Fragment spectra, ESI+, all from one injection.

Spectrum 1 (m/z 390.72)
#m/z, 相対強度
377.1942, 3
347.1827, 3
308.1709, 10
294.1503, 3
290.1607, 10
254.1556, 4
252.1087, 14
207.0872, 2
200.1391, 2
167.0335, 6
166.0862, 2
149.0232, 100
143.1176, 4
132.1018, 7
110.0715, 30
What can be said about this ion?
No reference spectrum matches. Formula: undetermined. Low-mass fragments fit 132.1018 C6H14NO2+, 110.0715 C5H8N3+. Commonly read as 110.0715 (histidine immonium), though other structures fit. RT = 2.4 min

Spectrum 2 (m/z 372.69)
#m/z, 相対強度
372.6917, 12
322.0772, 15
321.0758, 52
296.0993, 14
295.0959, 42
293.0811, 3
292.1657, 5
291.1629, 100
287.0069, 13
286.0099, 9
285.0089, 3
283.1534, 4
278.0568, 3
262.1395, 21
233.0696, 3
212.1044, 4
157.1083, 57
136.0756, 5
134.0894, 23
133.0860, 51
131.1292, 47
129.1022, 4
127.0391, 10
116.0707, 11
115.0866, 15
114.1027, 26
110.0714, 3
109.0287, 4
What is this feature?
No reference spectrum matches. Formula: undetermined. Low-mass fragments fit 157.1083 C6H13N4O+, 133.0860 C6H13O3+, 131.1292 C5H15N4+, 115.0866 C5H11N2O+, 114.1027 C5H12N3+. Commonly read as 133.0860 (polyethylene glycol unit), though other structures fit. RT = 2.1 min

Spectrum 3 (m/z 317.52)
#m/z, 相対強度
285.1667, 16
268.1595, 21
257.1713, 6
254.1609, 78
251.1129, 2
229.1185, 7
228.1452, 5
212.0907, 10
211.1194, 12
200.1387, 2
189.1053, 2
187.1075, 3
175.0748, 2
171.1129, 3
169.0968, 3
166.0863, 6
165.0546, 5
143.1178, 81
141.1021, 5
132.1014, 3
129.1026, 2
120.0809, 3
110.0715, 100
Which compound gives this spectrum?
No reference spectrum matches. Formula: undetermined. Low-mass fragments fit 110.0715 C5H8N3+. Commonly read as 110.0715 (histidine immonium), though other structures fit. RT = 2.1 min

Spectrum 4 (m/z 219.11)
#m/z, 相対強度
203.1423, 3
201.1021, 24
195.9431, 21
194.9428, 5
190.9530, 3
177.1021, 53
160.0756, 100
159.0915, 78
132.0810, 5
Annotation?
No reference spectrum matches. Formula: undetermined. RT = 1.8 min

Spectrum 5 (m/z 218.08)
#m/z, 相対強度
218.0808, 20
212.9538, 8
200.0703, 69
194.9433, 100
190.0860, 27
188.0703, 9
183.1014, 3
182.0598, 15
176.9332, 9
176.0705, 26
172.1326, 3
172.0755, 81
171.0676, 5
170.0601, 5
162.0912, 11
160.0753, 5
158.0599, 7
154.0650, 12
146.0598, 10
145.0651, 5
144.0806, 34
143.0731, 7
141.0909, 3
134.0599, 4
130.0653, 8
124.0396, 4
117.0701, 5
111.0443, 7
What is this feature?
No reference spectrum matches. Formula: undetermined. Low-mass fragments fit 144.0806 C10H10N+, 130.0653 C9H8N+, 117.0701 C9H9+, 111.0443 C6H7O2+. RT = 2.0 min

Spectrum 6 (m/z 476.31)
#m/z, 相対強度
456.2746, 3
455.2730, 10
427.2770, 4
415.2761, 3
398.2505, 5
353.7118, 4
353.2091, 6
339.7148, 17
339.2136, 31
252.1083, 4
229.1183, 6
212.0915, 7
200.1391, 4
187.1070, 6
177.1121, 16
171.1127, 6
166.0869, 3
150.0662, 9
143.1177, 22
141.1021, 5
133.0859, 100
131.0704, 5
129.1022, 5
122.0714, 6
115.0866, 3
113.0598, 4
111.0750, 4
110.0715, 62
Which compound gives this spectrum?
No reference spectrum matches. Formula: undetermined. Low-mass fragments fit 171.1127 C8H15N2O2+, 143.1177 C7H15N2O+, 133.0859 C6H13O3+, 122.0714 C6H8N3+, 110.0715 C5H8N3+. Commonly read as 133.0859 (polyethylene glycol unit), 110.0715 (histidine immonium), though other structures fit. RT = 2.2 min

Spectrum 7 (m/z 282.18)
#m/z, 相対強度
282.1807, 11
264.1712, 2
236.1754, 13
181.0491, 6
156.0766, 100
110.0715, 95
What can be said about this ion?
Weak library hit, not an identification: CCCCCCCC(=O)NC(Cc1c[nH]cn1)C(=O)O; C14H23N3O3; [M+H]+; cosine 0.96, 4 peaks. Formula: undetermined. Low-mass fragments fit 156.0766 C6H10N3O2+, 110.0715 C5H8N3+. Commonly read as 110.0715 (histidine immonium), though other structures fit. RT = 2.6 min

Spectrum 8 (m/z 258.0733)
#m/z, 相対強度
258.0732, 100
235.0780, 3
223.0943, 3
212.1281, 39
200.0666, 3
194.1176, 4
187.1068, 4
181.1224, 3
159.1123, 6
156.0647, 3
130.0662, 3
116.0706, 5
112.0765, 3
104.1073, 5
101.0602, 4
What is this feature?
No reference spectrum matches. Formula: undetermined. Low-mass fragments fit 116.0706 C5H10NO2+, 104.1073 C5H14NO+, 101.0602 C5H9O2+. RT = 2.0 min

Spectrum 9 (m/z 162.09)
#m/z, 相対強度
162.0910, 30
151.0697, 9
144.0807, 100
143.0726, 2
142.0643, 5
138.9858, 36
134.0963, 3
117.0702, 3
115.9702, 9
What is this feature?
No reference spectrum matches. Formula: undetermined. Low-mass fragments fit 144.0807 C10H10N+. RT = 2.5 min

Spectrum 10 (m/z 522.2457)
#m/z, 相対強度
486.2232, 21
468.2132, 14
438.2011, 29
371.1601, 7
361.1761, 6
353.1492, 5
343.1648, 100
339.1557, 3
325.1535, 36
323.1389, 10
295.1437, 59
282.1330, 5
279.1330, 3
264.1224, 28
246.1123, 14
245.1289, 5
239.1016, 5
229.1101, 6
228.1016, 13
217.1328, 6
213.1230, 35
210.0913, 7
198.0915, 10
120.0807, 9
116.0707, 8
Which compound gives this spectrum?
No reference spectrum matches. Formula: undetermined. Low-mass fragments fit 120.0807 C8H10N+, 116.0707 C5H10NO2+. RT = 2.2 min

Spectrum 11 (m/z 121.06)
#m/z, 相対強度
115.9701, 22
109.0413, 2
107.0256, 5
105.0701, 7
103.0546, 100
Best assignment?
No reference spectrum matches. Formula: undetermined. RT = 1.7 min

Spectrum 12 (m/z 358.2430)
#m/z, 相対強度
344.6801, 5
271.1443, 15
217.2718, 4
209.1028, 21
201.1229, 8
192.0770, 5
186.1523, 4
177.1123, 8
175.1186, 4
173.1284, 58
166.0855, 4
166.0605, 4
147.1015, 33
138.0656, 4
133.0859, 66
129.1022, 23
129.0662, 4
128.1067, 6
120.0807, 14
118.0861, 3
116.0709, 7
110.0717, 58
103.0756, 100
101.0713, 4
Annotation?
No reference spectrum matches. Formula: undetermined. Low-mass fragments fit 173.1284 C8H17N2O2+, 147.1015 C7H15O3+, 133.0859 C6H13O3+, 129.1022 C6H13N2O+, 103.0756 C5H11O2+. Commonly read as 133.0859 (polyethylene glycol unit), though other structures fit. RT = 2.3 min

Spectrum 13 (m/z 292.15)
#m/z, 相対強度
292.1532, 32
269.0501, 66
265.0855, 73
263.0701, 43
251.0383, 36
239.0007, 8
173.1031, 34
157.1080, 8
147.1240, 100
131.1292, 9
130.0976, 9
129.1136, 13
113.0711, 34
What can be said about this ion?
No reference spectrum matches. Formula: undetermined. Low-mass fragments fit 173.1031 C6H13N4O2+, 147.1240 C5H15N4O+, 130.0976 C5H12N3O+, 129.1136 C5H13N4+, 113.0711 C5H9N2O+. RT = 1.7 min

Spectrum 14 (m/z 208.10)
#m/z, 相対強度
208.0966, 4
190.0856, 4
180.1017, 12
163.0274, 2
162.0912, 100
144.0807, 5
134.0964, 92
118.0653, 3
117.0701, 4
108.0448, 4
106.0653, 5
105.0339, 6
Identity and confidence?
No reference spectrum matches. Formula: undetermined. RT = 2.5 min

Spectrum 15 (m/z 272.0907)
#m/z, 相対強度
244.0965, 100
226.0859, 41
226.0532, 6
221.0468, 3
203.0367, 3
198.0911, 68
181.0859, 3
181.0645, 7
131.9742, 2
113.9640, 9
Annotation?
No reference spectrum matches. Formula: undetermined. RT = 2.1 min

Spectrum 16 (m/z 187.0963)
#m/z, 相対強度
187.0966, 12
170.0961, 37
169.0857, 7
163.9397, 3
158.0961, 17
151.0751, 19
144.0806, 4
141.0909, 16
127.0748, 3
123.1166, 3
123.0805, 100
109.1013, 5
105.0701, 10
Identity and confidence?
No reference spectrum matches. Formula: undetermined. Low-mass fragments fit 141.0909 C8H13O2+, 123.0805 C8H11O+. RT = 1.5 min

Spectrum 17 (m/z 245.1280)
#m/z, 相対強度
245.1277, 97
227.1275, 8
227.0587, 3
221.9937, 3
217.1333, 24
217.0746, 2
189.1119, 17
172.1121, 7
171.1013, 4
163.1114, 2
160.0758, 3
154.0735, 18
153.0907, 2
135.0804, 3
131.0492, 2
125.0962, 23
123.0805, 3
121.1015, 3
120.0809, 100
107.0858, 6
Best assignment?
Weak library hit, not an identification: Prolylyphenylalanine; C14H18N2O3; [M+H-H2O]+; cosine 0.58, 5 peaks. Formula: undetermined. Low-mass fragments fit 172.1121 C12H14N+, 125.0962 C8H13O+, 120.0809 C8H10N+, 107.0858 C8H11+. Commonly read as 120.0809 (phenylalanine immonium), though other structures fit. RT = 2.2 min

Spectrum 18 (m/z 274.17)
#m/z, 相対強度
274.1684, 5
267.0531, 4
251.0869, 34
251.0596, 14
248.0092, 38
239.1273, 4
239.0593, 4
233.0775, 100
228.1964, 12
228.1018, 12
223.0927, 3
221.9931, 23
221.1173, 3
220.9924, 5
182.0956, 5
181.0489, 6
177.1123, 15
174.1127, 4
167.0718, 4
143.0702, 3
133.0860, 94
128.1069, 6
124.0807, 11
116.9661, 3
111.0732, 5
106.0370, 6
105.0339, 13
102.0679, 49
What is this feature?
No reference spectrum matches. Formula: undetermined. RT = 2.6 min

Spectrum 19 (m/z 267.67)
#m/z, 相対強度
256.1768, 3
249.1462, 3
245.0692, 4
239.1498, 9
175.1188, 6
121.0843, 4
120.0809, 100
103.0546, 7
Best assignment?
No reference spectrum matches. Formula: undetermined. RT = 2.3 min

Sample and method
Listed for the study as a whole: Homo sapiens, Felis catus
Acquired on: qExactive
Extract: 70% methanol swab extract
Method: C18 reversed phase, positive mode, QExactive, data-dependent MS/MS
Title: Fermentation Festival Samples GNPS
